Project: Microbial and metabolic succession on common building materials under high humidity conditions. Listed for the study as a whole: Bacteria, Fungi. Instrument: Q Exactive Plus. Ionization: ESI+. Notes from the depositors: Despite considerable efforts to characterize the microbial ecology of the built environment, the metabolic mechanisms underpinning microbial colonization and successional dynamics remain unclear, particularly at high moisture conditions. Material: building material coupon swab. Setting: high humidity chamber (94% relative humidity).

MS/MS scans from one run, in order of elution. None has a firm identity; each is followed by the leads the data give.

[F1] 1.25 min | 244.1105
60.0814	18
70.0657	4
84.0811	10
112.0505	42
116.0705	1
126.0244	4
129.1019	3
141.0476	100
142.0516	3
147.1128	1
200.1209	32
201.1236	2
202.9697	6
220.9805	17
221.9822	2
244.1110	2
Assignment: [M+H]+ of C10H17N3O2S, probably S-methyl-ergothioneine, CSc1ncc(CC(C(=O)[O-])[N+](C)(C)C)[nH]1.
Peak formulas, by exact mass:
  m/z 244.1110 precursor
  m/z 200.1209 C9H18N3S+
  m/z 141.0476 C6H9N2S+
  m/z 112.0505 C4H6N3O+
  m/z 84.0811 C5H10N+
  m/z 70.0657 C4H8N+
  m/z 60.0814 C3H10N+ protonated trimethylamine
Candidates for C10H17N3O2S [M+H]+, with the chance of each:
  S-methyl-ergothioneine, CSc1ncc(CC(C(=O)[O-])[N+](C)(C)C)[nH]1: 71%
  none of these: 29%

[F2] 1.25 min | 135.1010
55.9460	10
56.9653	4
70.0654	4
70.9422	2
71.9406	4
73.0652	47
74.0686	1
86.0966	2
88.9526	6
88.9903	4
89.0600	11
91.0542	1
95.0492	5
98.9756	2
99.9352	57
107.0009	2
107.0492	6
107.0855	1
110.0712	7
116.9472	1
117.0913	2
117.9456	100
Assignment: The ion is C6H15O3+. Much of the strong signal is not assigned to this ion.

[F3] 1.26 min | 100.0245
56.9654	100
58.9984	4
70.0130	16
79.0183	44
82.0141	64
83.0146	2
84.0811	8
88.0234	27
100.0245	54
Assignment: Precursor loses H2O to 82.0141, CH2O to 70.0130.

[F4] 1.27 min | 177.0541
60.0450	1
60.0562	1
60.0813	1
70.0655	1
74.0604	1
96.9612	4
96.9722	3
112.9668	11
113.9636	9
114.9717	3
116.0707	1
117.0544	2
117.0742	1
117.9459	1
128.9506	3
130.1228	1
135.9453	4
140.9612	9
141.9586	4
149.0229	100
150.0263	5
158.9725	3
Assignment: [M+H-H2O]+ of C10H10O4; best candidate, uncertain: Monoethyl phthalate, CCOC(=O)c1ccccc1C(=O)O.
Peak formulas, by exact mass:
  m/z 149.0229 C8H5O3+
Candidates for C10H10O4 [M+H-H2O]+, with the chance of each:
  Monoethyl phthalate, CCOC(=O)c1ccccc1C(=O)O: 60%
  none of these: 40%

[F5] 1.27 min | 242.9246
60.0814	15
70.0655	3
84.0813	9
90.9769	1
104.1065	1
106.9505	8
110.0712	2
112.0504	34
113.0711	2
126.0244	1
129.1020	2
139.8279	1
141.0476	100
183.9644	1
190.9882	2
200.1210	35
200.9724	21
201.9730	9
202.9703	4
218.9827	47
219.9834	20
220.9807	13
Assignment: Reads as inorganic or metal-containing ion. A better scan would help confirm this.

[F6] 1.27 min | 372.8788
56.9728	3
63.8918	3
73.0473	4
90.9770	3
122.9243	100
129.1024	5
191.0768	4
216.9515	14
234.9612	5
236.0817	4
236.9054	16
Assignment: Reads as inorganic or metal-containing ion.

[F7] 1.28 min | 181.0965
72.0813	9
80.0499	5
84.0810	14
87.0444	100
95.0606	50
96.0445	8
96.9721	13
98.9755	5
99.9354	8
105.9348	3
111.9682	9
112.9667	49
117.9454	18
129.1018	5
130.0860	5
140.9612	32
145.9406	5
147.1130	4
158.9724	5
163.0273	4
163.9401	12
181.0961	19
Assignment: Tentative composition C9H13N2O2+.
Peak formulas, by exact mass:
  m/z 181.0961 precursor
  m/z 96.0445 C5H6NO+
  m/z 95.0606 C5H7N2+
  m/z 87.0444 C4H7O2+
  m/z 84.0810 C5H10N+
  m/z 80.0499 C5H6N+
  m/z 72.0813 C4H10N+

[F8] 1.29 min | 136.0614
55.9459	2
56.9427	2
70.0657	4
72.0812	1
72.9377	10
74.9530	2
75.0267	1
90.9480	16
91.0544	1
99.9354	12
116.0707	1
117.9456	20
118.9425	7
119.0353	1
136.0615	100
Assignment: Reads as inorganic or metal-containing ion.

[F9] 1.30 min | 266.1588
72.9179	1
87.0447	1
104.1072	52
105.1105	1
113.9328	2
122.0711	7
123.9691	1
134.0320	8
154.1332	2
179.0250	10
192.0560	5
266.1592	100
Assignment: Ion C11H24NO6+, likely [M]+ of C11H24NO6; structure open. A better scan would help confirm this.
Peak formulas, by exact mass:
  m/z 266.1592 precursor
  m/z 104.1072 C5H14NO+
Candidates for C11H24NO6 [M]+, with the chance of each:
  C[N+](C)(C)CCOC1OC(CO)C(O)C(O)C1O: 42%
  C[N+](C)(C)CCOCC1OC(O)C(O)C(O)C1O: 6%
  C[N+](C)(C)CCOC1(CO)OC(CO)C(O)C1O (in silico): 3%
  none of these: 49%

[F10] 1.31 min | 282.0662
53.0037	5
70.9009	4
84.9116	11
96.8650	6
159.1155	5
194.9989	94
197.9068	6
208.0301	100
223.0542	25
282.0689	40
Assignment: [M+K]+ of C10H17N3O2S; best candidate, uncertain: S-methyl-ergothioneine, CSc1ncc(CC(C(=O)[O-])[N+](C)(C)C)[nH]1. Class: Carboxylic acids and derivatives. Another ion of the same compound would help confirm this.
Peak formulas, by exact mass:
  m/z 282.0689 precursor
  m/z 208.0301 C7H11KN3S+
  m/z 194.9989 C6H8KN2OS+

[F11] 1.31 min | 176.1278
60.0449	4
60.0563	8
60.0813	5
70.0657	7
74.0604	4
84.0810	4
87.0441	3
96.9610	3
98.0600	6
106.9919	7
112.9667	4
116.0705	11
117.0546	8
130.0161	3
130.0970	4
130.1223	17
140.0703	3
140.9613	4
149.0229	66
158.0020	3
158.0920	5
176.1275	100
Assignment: Ion C8H18NO3+, likely [M+H]+ of C8H17NO3; structure open.

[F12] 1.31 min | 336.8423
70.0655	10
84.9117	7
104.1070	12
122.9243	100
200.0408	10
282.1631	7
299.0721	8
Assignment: Reads as inorganic or metal-containing ion. A better scan would help confirm this.

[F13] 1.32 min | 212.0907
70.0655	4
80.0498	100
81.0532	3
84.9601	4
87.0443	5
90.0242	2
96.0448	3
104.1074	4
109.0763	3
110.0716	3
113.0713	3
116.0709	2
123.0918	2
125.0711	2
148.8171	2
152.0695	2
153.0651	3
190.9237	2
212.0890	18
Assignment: The ion is C10H14NO4+. A better scan would help confirm this.
Peak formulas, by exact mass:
  m/z 87.0443 C4H7O2+
  m/z 80.0498 C5H6N+

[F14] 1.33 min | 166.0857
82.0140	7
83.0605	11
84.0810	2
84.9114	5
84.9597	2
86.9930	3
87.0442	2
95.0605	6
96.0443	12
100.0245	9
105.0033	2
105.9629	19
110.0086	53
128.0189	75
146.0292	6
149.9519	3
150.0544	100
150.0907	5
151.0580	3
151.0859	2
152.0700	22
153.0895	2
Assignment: Ion C9H12NO2+, likely [M+H]+ of C9H11NO2; structure open. Much of the strong signal is not assigned to this ion.

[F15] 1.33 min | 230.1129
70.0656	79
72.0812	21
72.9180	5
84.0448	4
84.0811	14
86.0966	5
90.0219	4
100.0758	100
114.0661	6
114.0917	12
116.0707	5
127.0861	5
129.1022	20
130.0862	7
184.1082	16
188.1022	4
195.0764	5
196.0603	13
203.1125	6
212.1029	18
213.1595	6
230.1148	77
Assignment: [M+H]+ of C9H15N3O4; a weak lead is asparagylproline, NC(=O)CC(N)C(=O)N1CCCC1C(=O)O or something close to it. Class: Carboxylic acids and derivatives.
Peak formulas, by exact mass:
  m/z 230.1148 precursor
  m/z 212.1029 C9H14N3O3+
  m/z 195.0764 C9H11N2O3+
  m/z 184.1082 C8H14N3O2+
  m/z 130.0862 C6H12NO2+
  m/z 129.1022 C6H13N2O+
  m/z 127.0861 C6H11N2O+
  m/z 116.0707 C5H10NO2+
  m/z 114.0917 C6H12NO+
  m/z 114.0661 C4H8N3O+
  m/z 100.0758 C5H10NO+
  m/z 86.0966 C5H12N+
  m/z 84.0811 C5H10N+
  m/z 84.0448 C4H6NO+
  m/z 72.0812 C4H10N+
  m/z 70.0656 C4H8N+
Candidates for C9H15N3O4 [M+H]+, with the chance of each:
  asparagylproline, NC(=O)CC(N)C(=O)N1CCCC1C(=O)O: 53%
  none of these: 47%

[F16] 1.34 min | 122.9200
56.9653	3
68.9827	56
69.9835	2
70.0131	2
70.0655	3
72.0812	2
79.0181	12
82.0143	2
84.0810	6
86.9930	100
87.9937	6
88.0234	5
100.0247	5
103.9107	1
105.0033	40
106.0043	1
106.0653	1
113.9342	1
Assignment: Unknown.

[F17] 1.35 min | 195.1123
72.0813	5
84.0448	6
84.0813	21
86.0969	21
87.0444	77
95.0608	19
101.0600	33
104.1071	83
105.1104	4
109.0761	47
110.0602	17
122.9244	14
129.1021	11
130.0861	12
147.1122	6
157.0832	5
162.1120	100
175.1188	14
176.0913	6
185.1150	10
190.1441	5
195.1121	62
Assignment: Ion C10H15N2O2+, likely [M+H]+ of C10H14N2O2; structure open. A better scan would help confirm this.
Peak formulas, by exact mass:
  m/z 195.1121 precursor
  m/z 130.0861 C6H12NO2+
  m/z 129.1021 C6H13N2O+
  m/z 110.0602 C6H8NO+
  m/z 109.0761 C6H9N2+
  m/z 101.0600 C5H9O2+
  m/z 95.0608 C5H7N2+
  m/z 87.0444 C4H7O2+
  m/z 86.0969 C5H12N+
  m/z 84.0813 C5H10N+
  m/z 84.0448 C4H6NO+
  m/z 72.0813 C4H10N+

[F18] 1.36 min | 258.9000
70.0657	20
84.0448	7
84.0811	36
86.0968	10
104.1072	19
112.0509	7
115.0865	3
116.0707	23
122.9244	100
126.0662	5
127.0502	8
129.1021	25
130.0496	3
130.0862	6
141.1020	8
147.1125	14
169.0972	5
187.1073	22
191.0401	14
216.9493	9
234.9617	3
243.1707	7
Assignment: Likely salt cluster ion: C3H3O6Na2K2+. A better scan would help confirm this.

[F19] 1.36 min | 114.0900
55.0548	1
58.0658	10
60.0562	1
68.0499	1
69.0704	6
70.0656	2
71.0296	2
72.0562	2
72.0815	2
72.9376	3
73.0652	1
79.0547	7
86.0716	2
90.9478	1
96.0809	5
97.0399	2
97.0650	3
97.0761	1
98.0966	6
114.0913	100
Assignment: Ion C6H12NO+, likely [M+H]+ of C6H11NO; structure open.
Peak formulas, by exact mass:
  m/z 114.0913 precursor
  m/z 97.0650 C6H9O+
  m/z 96.0809 C6H10N+
  m/z 79.0547 C6H7+
  m/z 73.0652 C4H9O+
  m/z 72.0815 C4H10N+
  m/z 70.0656 C4H8N+
  m/z 69.0704 C5H9+
  m/z 68.0499 C4H6N+
  m/z 58.0658 C3H8N+
  m/z 55.0548 C4H7+

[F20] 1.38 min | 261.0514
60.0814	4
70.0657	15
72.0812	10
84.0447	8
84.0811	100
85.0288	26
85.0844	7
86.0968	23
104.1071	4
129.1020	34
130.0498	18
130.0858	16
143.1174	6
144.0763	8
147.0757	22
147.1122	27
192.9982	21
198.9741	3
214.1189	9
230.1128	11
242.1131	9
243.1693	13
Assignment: Fragments with one fitting formula: 147.0757 C5H11N2O3+, 85.0288 C4H5O2+. Often a marker: 85.0288 (the acylcarnitine marker); isomers are possible.

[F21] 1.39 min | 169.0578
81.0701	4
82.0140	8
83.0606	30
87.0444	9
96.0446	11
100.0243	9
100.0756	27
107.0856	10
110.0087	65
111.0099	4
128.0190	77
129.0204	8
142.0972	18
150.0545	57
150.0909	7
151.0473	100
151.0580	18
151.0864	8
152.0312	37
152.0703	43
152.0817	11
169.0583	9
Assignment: Ion C5H10N2NaO3+, likely [M+Na]+ of C5H10N2O3; structure open. A better scan would help confirm this.
Peak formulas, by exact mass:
  m/z 169.0583 precursor
  m/z 152.0312 C5H7NNaO3+
  m/z 151.0473 C5H8N2NaO2+
  m/z 100.0756 C5H10NO+
  m/z 96.0446 C5H6NO+
  m/z 87.0444 C4H7O2+
  m/z 83.0606 C4H7N2+
Candidates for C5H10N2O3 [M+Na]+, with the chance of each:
  Glutamine, NC(=O)CCC(N)C(=O)O: 32%
  none of these: 68%

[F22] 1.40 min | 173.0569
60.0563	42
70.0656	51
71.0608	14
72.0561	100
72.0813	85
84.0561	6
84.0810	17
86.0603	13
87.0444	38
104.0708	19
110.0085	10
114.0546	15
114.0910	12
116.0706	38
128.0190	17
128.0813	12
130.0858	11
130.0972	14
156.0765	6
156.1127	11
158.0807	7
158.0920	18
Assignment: Fragments with one fitting formula: 114.0546 C5H8NO2+, 87.0444 C4H7O2+, 86.0603 C4H8NO+, 71.0608 C3H7N2+, 70.0656 C4H8N+. Often a marker: 70.0656 (proline immonium); isomers are possible.
